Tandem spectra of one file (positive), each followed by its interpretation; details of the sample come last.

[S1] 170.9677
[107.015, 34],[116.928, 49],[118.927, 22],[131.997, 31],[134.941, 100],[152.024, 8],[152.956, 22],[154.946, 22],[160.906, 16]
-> Best ion formula, uncertain: C3H8BrO3+. This ion alone may not settle the call. Much of the strong signal is not assigned to this ion. Eluted at 166 s.

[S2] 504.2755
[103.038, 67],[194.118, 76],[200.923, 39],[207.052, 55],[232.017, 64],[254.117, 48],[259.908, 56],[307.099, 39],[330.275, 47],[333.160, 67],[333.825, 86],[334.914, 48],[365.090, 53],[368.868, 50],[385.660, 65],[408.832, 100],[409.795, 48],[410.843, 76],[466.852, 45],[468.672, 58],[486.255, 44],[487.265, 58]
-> Best ion formula, uncertain: C26H43KNO6+. This ion alone may not settle the call. Much of the strong signal is not assigned to this ion. Eluted at 298 s.

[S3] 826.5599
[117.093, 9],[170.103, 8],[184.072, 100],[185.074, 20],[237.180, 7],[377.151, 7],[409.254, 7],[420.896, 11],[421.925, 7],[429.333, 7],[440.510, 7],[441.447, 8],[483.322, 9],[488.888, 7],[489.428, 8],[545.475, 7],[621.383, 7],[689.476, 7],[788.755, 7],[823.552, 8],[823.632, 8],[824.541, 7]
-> Best ion formula, uncertain: C45H81NO10P+. Eluted at 567 s.
Fragment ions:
- m/z 184.072 C5H15NO4P+
- m/z 441.447 C32H57+
- m/z 621.383 C31H58O10P+

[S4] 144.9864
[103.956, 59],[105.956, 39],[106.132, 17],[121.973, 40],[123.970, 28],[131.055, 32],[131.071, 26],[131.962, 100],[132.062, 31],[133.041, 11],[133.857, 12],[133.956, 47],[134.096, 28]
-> Likely inorganic or metal-containing ion. This scan alone may not settle the call. Eluted at 597 s.

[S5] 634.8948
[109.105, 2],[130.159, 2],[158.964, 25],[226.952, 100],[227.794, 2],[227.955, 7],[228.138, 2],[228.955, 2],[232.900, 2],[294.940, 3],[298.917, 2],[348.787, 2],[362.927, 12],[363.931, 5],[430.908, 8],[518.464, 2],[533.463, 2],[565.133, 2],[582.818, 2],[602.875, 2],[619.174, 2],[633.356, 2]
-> Likely inorganic or metal-containing ion. Eluted at 791 s.

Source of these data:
Listed for the study as a whole: Acropora, Porites
MS platform: maXis
Study design: Coral holobionts on remote reef islands were sampled along transects across the interface with competing algae or other corals. Samples A to E run from coral, through the interaction zone, into the competitor. The study tests how self versus non-self interactions change the coral metabolome.
Material: coral or algae tissue disc
Method: maXis qTOF positive mode
Extract: 70% methanol
Setting: Vostok island
Transect sample: D
Dataset: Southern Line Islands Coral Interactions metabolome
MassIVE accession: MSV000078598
